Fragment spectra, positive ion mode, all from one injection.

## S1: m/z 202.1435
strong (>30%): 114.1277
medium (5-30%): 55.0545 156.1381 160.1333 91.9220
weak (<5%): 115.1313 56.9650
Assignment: [M+H]+ of C10H19NO3, probably N-Acetylaminooctanoic acid, CCCCCCC(NC(C)=O)C(=O)O. Likely class: Carboxylic acids and derivatives. It comes off at 8.1 min.
Assigned peaks: 160.1333: C8H18NO2+ (loss of C2H2O) | 156.1381: C9H18NO+ (loss of CH2O2) | 114.1277: C7H16N+ (loss of C3H4O3) | 55.0545: C4H7+
Candidates for C10H19NO3 [M+H]+, with the chance of each: N-Acetylaminooctanoic acid, CCCCCCC(NC(C)=O)C(=O)O (0.72) | none of these (0.28)

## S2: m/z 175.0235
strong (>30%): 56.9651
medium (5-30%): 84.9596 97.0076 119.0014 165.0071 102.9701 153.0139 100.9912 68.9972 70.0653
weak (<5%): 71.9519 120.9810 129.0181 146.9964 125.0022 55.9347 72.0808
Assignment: Best ion formula, uncertain: C6H7O6+. The call may need more than this one scan. Some main peaks are unassigned, so the spectrum may be mixed. It comes off at 1.7 min.

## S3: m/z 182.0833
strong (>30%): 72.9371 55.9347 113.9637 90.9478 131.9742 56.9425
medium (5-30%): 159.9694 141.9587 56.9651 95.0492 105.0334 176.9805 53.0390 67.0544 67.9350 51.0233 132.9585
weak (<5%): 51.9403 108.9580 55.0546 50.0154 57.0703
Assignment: By mass alone: 95.0492 C6H7O+, 67.0544 C5H7+, 53.0390 C4H5+, 51.0233 C4H3+. It comes off at 9.3 min.

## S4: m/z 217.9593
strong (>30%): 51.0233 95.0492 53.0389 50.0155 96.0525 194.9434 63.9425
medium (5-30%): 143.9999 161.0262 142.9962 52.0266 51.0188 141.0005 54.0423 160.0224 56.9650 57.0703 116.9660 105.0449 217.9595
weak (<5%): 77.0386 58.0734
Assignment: Not annotated. It comes off at 0.8 min.

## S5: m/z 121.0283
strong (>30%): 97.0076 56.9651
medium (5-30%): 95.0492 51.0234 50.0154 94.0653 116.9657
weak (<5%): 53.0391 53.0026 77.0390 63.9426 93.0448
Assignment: Best ion formula, uncertain: C7H5O2+. Some main peaks are unassigned, so the spectrum may be mixed. It comes off at 1.8 min.

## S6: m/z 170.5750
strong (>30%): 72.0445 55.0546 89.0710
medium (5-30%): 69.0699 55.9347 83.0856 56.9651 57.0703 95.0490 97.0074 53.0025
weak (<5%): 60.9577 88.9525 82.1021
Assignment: Unassigned. It comes off at 9.3 min.

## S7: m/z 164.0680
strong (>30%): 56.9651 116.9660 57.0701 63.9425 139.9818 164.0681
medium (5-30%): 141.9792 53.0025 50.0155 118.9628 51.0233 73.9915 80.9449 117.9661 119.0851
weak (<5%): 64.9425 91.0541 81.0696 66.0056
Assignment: By mass alone: 57.0701 C4H9+, 51.0233 C4H3+. It comes off at 2.5 min.

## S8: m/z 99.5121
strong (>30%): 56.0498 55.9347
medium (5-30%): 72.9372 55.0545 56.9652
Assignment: No annotation. It comes off at 3.3 min.

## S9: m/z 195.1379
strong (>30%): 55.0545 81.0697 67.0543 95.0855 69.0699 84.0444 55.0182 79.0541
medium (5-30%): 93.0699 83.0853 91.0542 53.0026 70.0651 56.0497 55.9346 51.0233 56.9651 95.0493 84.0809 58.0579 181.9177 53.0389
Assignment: By mass alone: 95.0855 C7H11+, 95.0493 C6H7O+, 93.0699 C7H9+, 91.0542 C7H7+, 83.0853 C6H11+, 81.0697 C6H9+, 79.0541 C6H7+, 69.0699 C5H9+, 67.0543 C5H7+, 55.0545 C4H7+, 55.0182 C3H3O+, 53.0389 C4H5+, 51.0233 C4H3+. It comes off at 9.3 min.

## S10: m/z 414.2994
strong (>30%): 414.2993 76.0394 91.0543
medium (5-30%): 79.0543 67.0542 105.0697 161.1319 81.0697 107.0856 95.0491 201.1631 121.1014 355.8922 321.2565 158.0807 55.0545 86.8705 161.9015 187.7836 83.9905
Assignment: Likely Glycoursodeoxycholic acid, CC(CCC(=O)NCC(=O)O)C1CCC2C3C(O)CC4CC(O)CCC4(C)C3CCC12C or a close isomer (C26H43NO5, [M+H-2H2O]+). Likely class: Steroids and steroid derivatives. It comes off at 7.6 min.
Assigned peaks: 414.2993: C26H40NO3+ (precursor) | 321.2565: C24H33+ (loss of C2H7NO3) | 201.1631: C15H21+ | 161.1319: C12H17+ | 158.0807: C7H12NO3+ | 121.1014: C9H13+ | 107.0856: C8H11+ | 105.0697: C8H9+ | 95.0491: C6H7O+ | 91.0543: C7H7+ | 81.0697: C6H9+ | 79.0543: C6H7+ | 76.0394: C2H6NO2+ | 67.0542: C5H7+ | 55.0545: C4H7+
Candidates, with the chance of each: Glycoursodeoxycholic acid, CC(CCC(=O)NCC(=O)O)C1CCC2C3C(O)CC4CC(O)CCC4(C)C3CCC12C as [M+H-2H2O]+ (0.19) | Glycohyodeoxycholic acid, CC(CCC(=O)NCC(=O)O)C1CCC2C3CC(O)C4CC(O)CCC4(C)C3CCC12C as [M+H-2H2O]+ (0.11) | CC(CCC(=O)NCC(=O)O)C1CCC2C3CC=C4CC(O)CCC4(C)C3CCC12C as [M+H-H2O]+ (0.07) | glycodeoxycholic acid, CC(CCC(=O)NCC(=O)O)C1CCC2C3CCC4CC(O)CCC4(C)C3CC(O)C12C as [M+H-2H2O]+ (0.06) | none of these (0.57)

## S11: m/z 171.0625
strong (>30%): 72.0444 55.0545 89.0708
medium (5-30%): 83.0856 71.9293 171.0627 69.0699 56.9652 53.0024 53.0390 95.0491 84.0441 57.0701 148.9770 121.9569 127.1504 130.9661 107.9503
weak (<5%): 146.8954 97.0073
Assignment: Best ion formula, uncertain: C6H12NaO4+. It comes off at 3.7 min.

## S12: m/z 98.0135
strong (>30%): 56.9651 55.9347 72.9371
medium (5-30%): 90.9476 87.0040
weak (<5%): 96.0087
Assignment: Likely inorganic or metal-containing ion. It comes off at 4.9 min.

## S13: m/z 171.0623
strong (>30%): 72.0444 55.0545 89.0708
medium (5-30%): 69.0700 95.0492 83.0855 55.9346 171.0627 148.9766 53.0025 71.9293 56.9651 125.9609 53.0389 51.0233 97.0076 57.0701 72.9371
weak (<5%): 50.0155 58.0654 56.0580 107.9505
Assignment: Best ion formula, uncertain: C6H12NaO4+. It comes off at 3.2 min.

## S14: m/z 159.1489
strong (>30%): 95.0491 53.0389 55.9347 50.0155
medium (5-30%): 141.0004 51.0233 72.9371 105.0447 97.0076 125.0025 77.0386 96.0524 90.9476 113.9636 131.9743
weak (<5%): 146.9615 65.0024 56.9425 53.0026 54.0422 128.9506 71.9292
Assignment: Best ion formula, uncertain: C8H19N2O+. Some main peaks are unassigned, so the spectrum may be mixed. It comes off at 0.8 min.

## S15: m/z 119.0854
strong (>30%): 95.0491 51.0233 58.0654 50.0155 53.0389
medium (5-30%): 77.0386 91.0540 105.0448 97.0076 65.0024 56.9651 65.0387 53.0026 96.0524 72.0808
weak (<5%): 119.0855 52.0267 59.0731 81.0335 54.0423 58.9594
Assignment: Composition C9H11+; not identified further. It comes off at 7.3 min.
Assigned peaks: 119.0855: C9H11+ (precursor) | 91.0540: C7H7+ (loss of C2H4) | 77.0386: C6H5+ (loss of C3H6) | 65.0387: C5H5+ (loss of C4H6) | 53.0389: C4H5+ (loss of C5H6) | 51.0233: C4H3+ (loss of C5H8) | 50.0155: C4H2+•

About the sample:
Species: Homo sapiens
Mass spectrometer: Q Exactive
Material: plasma
Clinical group: first episode psychosis
Dataset: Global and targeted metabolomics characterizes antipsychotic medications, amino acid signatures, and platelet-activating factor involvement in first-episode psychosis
